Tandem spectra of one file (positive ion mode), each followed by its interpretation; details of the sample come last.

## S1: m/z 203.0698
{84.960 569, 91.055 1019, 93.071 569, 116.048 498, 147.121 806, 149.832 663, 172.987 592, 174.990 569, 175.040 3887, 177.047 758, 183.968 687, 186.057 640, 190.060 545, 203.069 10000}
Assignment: Best ion formula, uncertain: C12H11O3+. RT 137 s.

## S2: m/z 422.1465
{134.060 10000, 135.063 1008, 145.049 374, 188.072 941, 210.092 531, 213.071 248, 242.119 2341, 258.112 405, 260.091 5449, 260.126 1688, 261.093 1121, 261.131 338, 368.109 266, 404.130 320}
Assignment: Losses from the precursor: C6H10O5 to 260.091. RT 139 s.

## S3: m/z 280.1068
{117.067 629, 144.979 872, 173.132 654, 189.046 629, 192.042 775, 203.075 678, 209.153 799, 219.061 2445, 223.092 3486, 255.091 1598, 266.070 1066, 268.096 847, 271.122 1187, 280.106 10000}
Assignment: Not annotated. RT 137 s.

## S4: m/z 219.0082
{105.033 424 C7H5O+, 127.017 2079, 127.084 374, 147.116 414, 159.975 522, 161.968 571, 161.988 2571 C6H6Cl2N+ from *Nc1ccc(Cl)c(Cl)c1, 162.990 404, 163.980 1192, 201.161 443, 203.178 296, 209.071 355, 215.023 325, 219.008 10000 C8H9Cl2N2O+ (precursor)}
Assignment: [M+H]+ of C8H8Cl2N2O, probably CNC(=O)Nc1ccc(Cl)c(Cl)c1. Likely class: Benzene and substituted derivatives. Estimated probability 0.79. RT 247 s.
Chance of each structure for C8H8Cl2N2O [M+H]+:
  79% CNC(=O)Nc1ccc(Cl)c(Cl)c1
  4% 2-amino-N-(3,4-dichlorophenyl)acetamide, NCC(=O)Nc1ccc(Cl)c(Cl)c1
  17% none of these

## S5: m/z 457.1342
{96.122 407, 102.099 407, 144.951 420, 147.043 1482 C9H7O2+, 163.039 10000 C9H7O3+, 164.045 1062, 182.094 370, 274.981 506, 325.089 2703 C15H17O8+, 326.089 555, 362.076 420, 374.977 506, 376.069 407, 455.224 765}
Assignment: Ion C20H25O12+, likely [M+H]+ of C20H24O12; structure open. Estimated probability 0.83. RT 100 s.
Chance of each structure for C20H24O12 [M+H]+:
  14% O=c1ccc2c(OC3OC(COC4OCC(O)(CO)C4O)C(O)C(O)C3O)cccc2o1
  5% apiosylskimmin, O=c1ccc2ccc(OC3OC(COC4OCC(O)(CO)C4O)C(O)C(O)C3O)cc2o1
  4% O=c1ccc2ccc(OC3OC(COC4OCC(O)C(O)C4O)C(O)C(O)C3O)cc2o1
  4% O=c1ccc2ccc(OC3OC(CO)C(O)C(O)C3OC3OCC(O)(CO)C3O)cc2o1
  73% none of these

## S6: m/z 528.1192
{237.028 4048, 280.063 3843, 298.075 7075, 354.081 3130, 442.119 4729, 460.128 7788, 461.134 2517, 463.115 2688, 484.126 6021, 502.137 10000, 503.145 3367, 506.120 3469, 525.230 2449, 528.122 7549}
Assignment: Losses from the precursor: CO2 to 484.126, C3H2O3 to 442.119. RT 189 s.

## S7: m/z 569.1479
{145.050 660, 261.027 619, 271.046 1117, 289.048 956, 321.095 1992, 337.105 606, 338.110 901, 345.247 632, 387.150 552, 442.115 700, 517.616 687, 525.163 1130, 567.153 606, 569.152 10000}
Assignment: Best ion formula, uncertain: C23H30NaO15+. RT 134 s.

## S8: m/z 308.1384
{120.043 10000 C7H6NO+, 121.051 656, 130.064 588 C9H8N+, 171.090 1381 C11H11N2+, 189.105 2330, 191.082 1855 C10H11N2O2+, 192.080 860 C14H10N+, 194.051 679, 236.017 565, 243.014 565, 259.087 679 C17H11N2O+ (CH7NO lost), 267.039 565, 283.040 588, 308.140 3257 C18H18N3O2+ (precursor)}
Assignment: Ion C18H18N3O2+, likely [M+H]+ of C18H17N3O2; structure open. Estimated probability 0.84. RT 228 s.

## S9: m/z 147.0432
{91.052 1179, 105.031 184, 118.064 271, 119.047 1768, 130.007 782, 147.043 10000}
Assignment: The ion is C9H7O2+. A better scan would help confirm this. RT 177 s.

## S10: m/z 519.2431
{123.080 1625 C8H11O+, 145.053 630, 149.095 2507 C10H13O+, 151.077 911, 161.133 784 C12H17+, 189.129 2170, 207.137 8613 C13H19O2+, 208.144 2676, 225.147 10000 C13H21O3+, 226.148 1331, 387.204 1569 C19H31O8+, 395.483 686, 498.496 952, 510.000 756}
Assignment: Ion C24H39O12+, likely [M+H]+ of C24H38O12; structure open. Estimated probability 0.83. RT 131 s.

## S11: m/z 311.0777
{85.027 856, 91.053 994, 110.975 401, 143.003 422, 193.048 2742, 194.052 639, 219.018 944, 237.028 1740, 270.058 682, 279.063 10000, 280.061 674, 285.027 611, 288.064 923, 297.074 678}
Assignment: Best ion formula, uncertain: C14H15O8+. A better scan would help confirm this. Much of the strong signal is not assigned to this ion. RT 106 s.

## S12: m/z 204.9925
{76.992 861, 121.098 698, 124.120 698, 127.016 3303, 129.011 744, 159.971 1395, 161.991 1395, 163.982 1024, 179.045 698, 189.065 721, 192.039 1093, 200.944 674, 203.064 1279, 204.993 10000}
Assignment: Ion C7H7Cl2N2O+, likely [M+H]+ of C7H6Cl2N2O; structure open. RT 219 s.

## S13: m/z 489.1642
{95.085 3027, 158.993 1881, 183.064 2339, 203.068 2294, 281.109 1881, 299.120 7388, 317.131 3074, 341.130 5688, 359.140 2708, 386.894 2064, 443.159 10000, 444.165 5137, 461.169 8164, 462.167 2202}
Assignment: Ranked ion formulas (unconfirmed): C27H25N2O7+ (80% of fragment height). Losses from the precursor: CO to 461.169, CH2O2 to 443.159. RT 143 s.

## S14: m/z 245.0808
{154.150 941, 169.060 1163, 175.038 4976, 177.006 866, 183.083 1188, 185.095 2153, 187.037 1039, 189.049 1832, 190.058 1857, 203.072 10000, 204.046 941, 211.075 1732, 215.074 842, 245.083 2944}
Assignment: Best ion formula, uncertain: C14H13O4+. RT 136 s.

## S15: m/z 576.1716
{105.034 1995 C7H5O+, 127.040 3081 C6H7O3+, 145.049 615 C6H9O4+, 213.038 958 C9H9O6+, 224.106 10000 C15H14NO+, 225.110 2386, 231.049 1644 C9H11O7+, 242.116 6997 C15H16NO2+, 243.117 1085, 273.058 638 C11H13O8+, 291.070 654 C11H15O9+, 317.051 1620 C12H13O10+, 335.060 2729 C12H15O11+, 576.179 958}
Assignment: Ion C27H30NO13+, likely [M+H]+ of C27H29NO13; structure open. Estimated probability 0.84. RT 202 s.

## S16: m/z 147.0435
{84.960 114, 91.053 219, 93.070 131, 119.049 1344 C8H7O+ (CO lost), 120.052 198, 128.040 80, 128.951 122, 130.002 249, 133.032 164, 137.038 89, 147.044 10000 C9H7O2+ (precursor)}
Assignment: The ion is C9H7O2+. A better scan would help confirm this. Estimated probability 0.98. RT 100 s.

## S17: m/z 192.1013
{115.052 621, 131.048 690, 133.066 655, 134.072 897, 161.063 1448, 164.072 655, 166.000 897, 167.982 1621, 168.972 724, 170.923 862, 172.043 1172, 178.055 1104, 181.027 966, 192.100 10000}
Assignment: The ion is C11H14NO2+. A better scan would help confirm this. RT 118 s.

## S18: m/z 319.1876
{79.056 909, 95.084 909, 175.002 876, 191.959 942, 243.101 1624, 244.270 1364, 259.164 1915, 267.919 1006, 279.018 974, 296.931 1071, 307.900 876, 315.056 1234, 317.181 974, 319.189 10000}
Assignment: Losses from the precursor: C2H4O2 to 259.164. RT 239 s.

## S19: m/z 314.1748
{105.036 1245, 116.071 2195 C5H10NO2+, 149.060 5405 C9H9O2+, 158.068 1108, 159.079 837, 171.118 724 C13H15+, 183.088 792, 184.085 1245, 185.072 679, 199.112 10000 C14H15O+, 220.030 724, 224.902 701, 252.082 724, 268.935 656}
Assignment: Best ion formula, uncertain: C19H24NO3+. Estimated probability 0.85. RT 205 s.

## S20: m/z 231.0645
{133.069 369, 157.063 183, 176.039 224, 189.054 9121 C11H9O3+ (C2H2O lost), 190.053 381, 213.058 240, 229.083 263, 231.064 10000 C13H11O4+ (precursor)}
Assignment: The ion is C13H11O4+. A better scan would help confirm this. Estimated probability 0.96. RT 181 s.

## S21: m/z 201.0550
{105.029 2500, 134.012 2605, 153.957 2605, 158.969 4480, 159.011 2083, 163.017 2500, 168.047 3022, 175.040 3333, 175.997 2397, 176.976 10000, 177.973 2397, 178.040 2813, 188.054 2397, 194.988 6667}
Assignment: Best ion formula, uncertain: C12H9O3+. May be an in-source fragment. RT 167 s.

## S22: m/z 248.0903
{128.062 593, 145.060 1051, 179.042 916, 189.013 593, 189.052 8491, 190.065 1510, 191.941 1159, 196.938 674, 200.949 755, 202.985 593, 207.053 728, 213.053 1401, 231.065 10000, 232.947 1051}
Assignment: Best ion formula, uncertain: C13H14NO4+. This ion alone may not settle the call. Much of the strong signal is not assigned to this ion. RT 181 s.

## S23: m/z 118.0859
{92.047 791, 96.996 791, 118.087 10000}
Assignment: Best ion formula, uncertain: C5H12NO2+. A better scan would help confirm this. RT 230 s.

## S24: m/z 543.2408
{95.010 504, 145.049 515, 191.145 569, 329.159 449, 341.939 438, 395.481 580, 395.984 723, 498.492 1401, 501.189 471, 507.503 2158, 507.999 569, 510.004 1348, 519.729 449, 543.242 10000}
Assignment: Best ion formula, uncertain: C24H40NaO12+. A better scan would help confirm this. RT 133 s.

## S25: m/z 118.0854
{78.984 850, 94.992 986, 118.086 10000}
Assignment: Best ion formula, uncertain: C5H12NO2+. A better scan would help confirm this. RT 196 s.

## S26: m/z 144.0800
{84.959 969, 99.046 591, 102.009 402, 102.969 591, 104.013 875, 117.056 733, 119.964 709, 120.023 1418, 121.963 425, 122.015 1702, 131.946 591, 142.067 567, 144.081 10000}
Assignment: Best ion formula, uncertain: C10H10N+. A better scan would help confirm this. RT 105 s.

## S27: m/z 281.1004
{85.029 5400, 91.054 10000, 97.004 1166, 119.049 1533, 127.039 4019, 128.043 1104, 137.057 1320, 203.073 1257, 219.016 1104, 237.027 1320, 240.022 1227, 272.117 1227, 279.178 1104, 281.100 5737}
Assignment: Losses from the precursor: C6H10O5 to 119.049. By mass alone: 85.029 C4H5O2+. RT 133 s.

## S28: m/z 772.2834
{105.031 1332, 207.066 3506 C11H11O4+, 208.067 1041, 224.106 10000 C15H14NO+, 225.111 1945, 242.115 6201, 243.116 612, 285.194 612, 287.054 597 C15H11O6+, 416.983 643, 608.295 704, 663.759 612, 695.787 582, 769.385 628}
Assignment: Best ion formula, uncertain: C38H46NO16+. Estimated probability 0.61. RT 215 s.

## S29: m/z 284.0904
{105.030 351, 116.986 342, 159.000 420, 177.011 325, 185.048 403, 191.019 462, 224.109 1455, 228.066 10000 C13H10NO3+ (C3H4O lost), 229.067 1661, 256.058 2961 C14H10NO4+ (C2H4 lost), 257.069 411, 263.004 445, 265.066 351, 284.091 7397 C16H14NO4+ (precursor)}
Assignment: Best ion formula, uncertain: C16H14NO4+. A better scan would help confirm this. Estimated probability 0.79. RT 180 s.

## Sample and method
Sample origin: Citrus sinensis
Mass spectrometer: maXis 4G
Preparation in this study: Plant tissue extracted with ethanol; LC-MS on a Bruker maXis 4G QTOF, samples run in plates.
Strain: Parson Brown
Genotype: rootstock: Sour Orange
Hlb disease rating: 3.5
Material: Roots
Health: Sick
Data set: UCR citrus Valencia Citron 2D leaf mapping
